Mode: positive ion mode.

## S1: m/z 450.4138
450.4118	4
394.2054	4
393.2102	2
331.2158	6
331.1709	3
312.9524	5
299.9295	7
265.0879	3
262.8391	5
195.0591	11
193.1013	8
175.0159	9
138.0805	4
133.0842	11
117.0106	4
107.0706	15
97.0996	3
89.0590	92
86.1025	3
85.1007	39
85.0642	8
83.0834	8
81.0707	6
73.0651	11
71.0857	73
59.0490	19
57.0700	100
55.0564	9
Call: Tentatively 2-[2-[2-(2-heptadecoxyethoxy)ethoxy]ethoxy]ethanol, CCCCCCCCCCCCCCCCCOCCOCCOCCOCCO or a related isomer (C25H52O5, [M+NH4]+). (p = 0.58). Eluted at 8.4 min.
Candidates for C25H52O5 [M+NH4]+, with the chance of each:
2-[2-[2-(2-heptadecoxyethoxy)ethoxy]ethoxy]ethanol, CCCCCCCCCCCCCCCCCOCCOCCOCCOCCO 58%
other 42%
Fragment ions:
57.0700 C4H9+
59.0490 C3H7O+
71.0857 C5H11+
73.0651 C4H9O+
81.0707 C6H9+
85.0642 C5H9O+
85.1007 C6H13+
107.0706 C4H11O3+
450.4118 C25H56NO5+ precursor

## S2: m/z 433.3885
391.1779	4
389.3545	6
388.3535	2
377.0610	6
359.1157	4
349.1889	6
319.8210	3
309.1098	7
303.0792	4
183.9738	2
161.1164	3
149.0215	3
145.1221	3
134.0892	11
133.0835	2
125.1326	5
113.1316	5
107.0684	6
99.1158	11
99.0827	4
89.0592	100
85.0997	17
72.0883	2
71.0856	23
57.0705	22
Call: Ion C25H53O5+, likely [M+H]+ of C25H52O5; structure open. (p = 0.74). Eluted at 8.5 min.
Candidates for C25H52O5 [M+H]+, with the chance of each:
2-[2-[2-(2-heptadecoxyethoxy)ethoxy]ethoxy]ethanol, CCCCCCCCCCCCCCCCCOCCOCCOCCOCCO 38%
other 62%
Fragment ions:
57.0705 C4H9+
71.0856 C5H11+
113.1316 C8H17+
125.1326 C9H17+

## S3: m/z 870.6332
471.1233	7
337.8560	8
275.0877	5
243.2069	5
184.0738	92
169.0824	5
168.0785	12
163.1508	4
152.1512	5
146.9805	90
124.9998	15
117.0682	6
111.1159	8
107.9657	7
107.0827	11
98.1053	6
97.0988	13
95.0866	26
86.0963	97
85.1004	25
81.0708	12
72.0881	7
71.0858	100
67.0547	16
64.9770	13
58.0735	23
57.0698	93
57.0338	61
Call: Fragments with one fitting formula: 111.1159 C8H15+, 86.0963 C5H12N+, 85.1004 C6H13+, 71.0858 C5H11+, 67.0547 C5H7+, 57.0698 C4H9+, 57.0338 C3H5O+. No formula scored well. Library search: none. Eluted at 8.5 min.

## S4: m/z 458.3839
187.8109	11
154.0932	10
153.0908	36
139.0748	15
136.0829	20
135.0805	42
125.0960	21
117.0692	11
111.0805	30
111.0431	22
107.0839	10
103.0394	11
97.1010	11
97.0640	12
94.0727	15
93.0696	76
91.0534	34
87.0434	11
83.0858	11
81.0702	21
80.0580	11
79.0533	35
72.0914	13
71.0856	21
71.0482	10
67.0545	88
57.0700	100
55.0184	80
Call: Best ion formula, uncertain: C26H52NO5+. This scan alone may not settle the call. (p = 0.67). Eluted at 8.6 min.
Fragment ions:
55.0184 C3H3O+
57.0700 C4H9+
67.0545 C5H7+
71.0482 C4H7O+
71.0856 C5H11+
79.0533 C6H7+
81.0702 C6H9+
83.0858 C6H11+
87.0434 C4H7O2+
91.0534 C7H7+
93.0696 C7H9+
97.0640 C6H9O+
97.1010 C7H13+
103.0394 C4H7O3+
111.0431 C6H7O2+
111.0805 C7H11O+
117.0692 C9H9+
125.0960 C8H13O+
135.0805 C9H11O+
139.0748 C8H11O2+
153.0908 C9H13O2+

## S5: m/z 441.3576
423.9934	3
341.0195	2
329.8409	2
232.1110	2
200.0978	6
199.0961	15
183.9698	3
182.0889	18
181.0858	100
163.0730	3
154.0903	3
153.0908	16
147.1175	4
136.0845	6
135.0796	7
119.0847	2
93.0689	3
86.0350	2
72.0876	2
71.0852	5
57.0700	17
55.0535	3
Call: Ion C26H49O5+, likely [M+H]+ of C26H48O5; structure open. (p = 0.82). Eluted at 8.6 min.
Fragment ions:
57.0700 C4H9+
71.0852 C5H11+
135.0796 C9H11O+
147.1175 C11H15+
153.0908 C9H13O2+
181.0858 C10H13O3+
199.0961 C10H15O4+

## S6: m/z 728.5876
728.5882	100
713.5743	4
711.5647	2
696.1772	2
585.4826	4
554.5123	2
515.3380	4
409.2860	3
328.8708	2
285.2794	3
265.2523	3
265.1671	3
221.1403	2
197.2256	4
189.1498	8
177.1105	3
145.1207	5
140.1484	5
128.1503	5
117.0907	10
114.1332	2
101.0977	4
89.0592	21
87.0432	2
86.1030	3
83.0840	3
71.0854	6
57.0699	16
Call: Ion C38H82NO11+, likely [M+NH4]+ of C38H78O11; structure open. Class: Organooxygen compounds. (p = 0.74). Eluted at 8.8 min.
Candidates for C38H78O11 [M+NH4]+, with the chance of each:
CCCCCCCCCCCCCCCCCCOCCOCCOCCOCCOCCOCCOCCOCCOCCOCCO 38%
CCCCCCCCCCCCOCC(C)OCC(C)OCC(C)OCC(C)OCC(C)OCC(C)OCCOCCOCCOCCO 4%
CCCCCCCCCCCCCOCC(C)OCC(C)OCC(C)OCC(C)OCC(C)OCCOCCOCCOCCOCCO 4%
other 54%
Fragment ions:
57.0699 C4H9+
71.0854 C5H11+
87.0432 C4H7O2+
117.0907 C6H13O2+
197.2256 C14H29+
265.1671 C15H23NO3+•
265.2523 C18H33O+
285.2794 C18H37O2+
711.5647 C38H79O11+ (loss of NH3)
728.5882 C38H82NO11+ precursor

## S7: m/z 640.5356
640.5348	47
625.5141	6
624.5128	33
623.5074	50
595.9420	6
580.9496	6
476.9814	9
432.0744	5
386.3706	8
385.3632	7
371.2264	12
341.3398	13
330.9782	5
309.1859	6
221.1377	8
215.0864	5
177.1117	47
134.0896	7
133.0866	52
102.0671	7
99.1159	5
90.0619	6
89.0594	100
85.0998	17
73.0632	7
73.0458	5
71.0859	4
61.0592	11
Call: Tentatively CCCCCCCCCCCCCCCCCCOCCOCCOCCOCCOCCOCCOCCOCCO or a related isomer (C34H70O9, [M+NH4]+). Class: Organooxygen compounds. (p = 0.51). Eluted at 9.0 min.
Candidates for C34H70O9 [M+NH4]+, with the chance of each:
CCCCCCCCCCCCCCCCCCOCCOCCOCCOCCOCCOCCOCCOCCO 43%
other 57%
Fragment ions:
71.0859 C5H11+
99.1159 C7H15+
341.3398 C22H45O2+
371.2264 C16H35O9+
623.5074 C34H71O9+ (loss of NH3)
640.5348 C34H74NO9+ precursor

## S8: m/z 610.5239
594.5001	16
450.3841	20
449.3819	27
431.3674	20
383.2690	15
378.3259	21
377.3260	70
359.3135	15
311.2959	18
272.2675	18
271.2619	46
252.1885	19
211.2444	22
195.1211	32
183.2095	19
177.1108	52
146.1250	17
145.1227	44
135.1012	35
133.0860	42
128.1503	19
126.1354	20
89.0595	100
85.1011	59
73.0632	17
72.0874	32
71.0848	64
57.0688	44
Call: Ion C33H72NO8+, likely [M+NH4]+ of C33H68O8; structure open. (p = 0.74). Eluted at 9.1 min.
Candidates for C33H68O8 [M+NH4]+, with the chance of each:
CCCCCCCCCCCCCCCOCCOCCOCCOCCOCCOCCOCCOCCCC 29%
CCCCCCCCCCCCOCCOCCOCCOCCOCCOCCOCCOCCCCCCC 24%
CCCCCCCCCCCCCOCCOCCOCCOCCOCCOCCOCCOCCCCCC 8%
CCCCCCCCCCCCCCCCOCCOCCOCCOCCOCCOCCOCCOC(C)C 3%
other 36%
Fragment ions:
71.0848 C5H11+
85.1011 C6H13+
135.1012 C6H15O3+
145.1227 C8H17O2+
252.1885 C19H24+•
271.2619 C17H35O2+
311.2959 C20H39O2+
377.3260 C21H45O5+
449.3819 C25H53O6+ (loss of C8H19NO2)

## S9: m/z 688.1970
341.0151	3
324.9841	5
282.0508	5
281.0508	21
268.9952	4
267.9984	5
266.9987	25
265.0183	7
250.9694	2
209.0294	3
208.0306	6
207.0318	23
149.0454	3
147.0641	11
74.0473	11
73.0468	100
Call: Likely siloxane background ion. This scan alone may not settle the call. (p = 0.93). Eluted at 9.2 min.

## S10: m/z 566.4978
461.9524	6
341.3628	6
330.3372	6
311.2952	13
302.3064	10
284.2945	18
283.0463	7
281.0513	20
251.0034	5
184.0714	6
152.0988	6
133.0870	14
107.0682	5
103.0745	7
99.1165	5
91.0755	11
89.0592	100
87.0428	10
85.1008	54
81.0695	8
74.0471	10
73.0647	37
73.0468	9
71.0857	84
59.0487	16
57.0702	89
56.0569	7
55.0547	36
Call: Fragments with one fitting formula: 99.1165 C7H15+, 91.0755 C4H11O2+, 89.0592 C4H9O2+, 85.1008 C6H13+, 81.0695 C6H9+, 71.0857 C5H11+, 59.0487 C3H7O+, 57.0702 C4H9+, 55.0547 C4H7+. Often a marker: 89.0592 (polyethylene glycol unit); isomers are possible. No formula scored well. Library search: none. Eluted at 9.3 min.

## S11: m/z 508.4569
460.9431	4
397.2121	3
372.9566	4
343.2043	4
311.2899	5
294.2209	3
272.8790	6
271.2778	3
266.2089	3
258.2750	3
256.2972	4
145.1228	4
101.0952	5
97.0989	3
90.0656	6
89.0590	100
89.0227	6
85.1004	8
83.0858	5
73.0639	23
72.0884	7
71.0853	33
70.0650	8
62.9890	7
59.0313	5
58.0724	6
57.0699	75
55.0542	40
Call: Ion C28H62NO6+, likely [M+NH4]+ of C28H58O6; structure open. Class: Organooxygen compounds. (p = 0.88). Eluted at 9.3 min.
Candidates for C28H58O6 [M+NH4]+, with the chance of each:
CCCCCCCCCCCCCCOCCOCCOCCOCCOCCOCCCC (in silico) 11%
2-[2-[2-[2-(2-octadecoxyethoxy)ethoxy]ethoxy]ethoxy]ethanol, CCCCCCCCCCCCCCCCCCOCCOCCOCCOCCOCCO 8%
CCCCCCCCCCCCOCCOCCOCCOCCOCCOCCCCCC 3%
other 78%
Fragment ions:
55.0542 C4H7+
57.0699 C4H9+
71.0853 C5H11+
73.0639 C4H9O+
83.0858 C6H11+
85.1004 C6H13+
89.0227 C3H5O3+
101.0952 C6H13O+

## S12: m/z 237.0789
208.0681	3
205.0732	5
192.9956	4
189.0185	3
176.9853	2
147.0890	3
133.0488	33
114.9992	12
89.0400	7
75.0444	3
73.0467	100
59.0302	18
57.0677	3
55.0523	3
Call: Likely siloxane background ion. (p = 0.95). Eluted at 9.4 min.

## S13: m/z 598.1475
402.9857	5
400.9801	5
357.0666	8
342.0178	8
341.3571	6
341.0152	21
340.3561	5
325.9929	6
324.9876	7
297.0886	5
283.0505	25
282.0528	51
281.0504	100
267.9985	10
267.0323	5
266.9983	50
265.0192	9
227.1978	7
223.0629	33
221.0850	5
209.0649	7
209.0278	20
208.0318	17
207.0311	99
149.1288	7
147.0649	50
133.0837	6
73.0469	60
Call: Likely siloxane background ion. (p = 0.95). Eluted at 9.6 min.

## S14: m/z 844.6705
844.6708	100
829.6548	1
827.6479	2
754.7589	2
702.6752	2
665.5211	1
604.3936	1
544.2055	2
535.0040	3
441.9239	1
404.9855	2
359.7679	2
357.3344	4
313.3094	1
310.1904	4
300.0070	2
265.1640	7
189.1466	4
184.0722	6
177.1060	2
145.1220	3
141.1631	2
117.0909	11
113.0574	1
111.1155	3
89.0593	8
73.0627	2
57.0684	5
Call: Fragments with one fitting formula: 141.1631 C10H21+, 89.0593 C4H9O2+. Often a marker: 89.0593 (polyethylene glycol unit); isomers are possible. No formula scored well. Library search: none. Eluted at 9.6 min.

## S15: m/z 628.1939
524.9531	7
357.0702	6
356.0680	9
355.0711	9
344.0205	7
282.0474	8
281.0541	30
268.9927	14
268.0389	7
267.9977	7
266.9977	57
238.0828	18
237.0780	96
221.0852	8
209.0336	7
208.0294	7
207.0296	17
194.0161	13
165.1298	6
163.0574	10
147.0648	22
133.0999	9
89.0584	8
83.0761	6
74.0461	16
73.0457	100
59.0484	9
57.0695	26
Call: Fragments with one fitting formula: 59.0484 C3H7O+, 57.0695 C4H9+. No formula scored well. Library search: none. Eluted at 9.7 min.

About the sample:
Acquired on: 6545 Q-TOF LC/MS
Run type: blank
Method: Agilent 6545 Q-TOF LC/MS
Project: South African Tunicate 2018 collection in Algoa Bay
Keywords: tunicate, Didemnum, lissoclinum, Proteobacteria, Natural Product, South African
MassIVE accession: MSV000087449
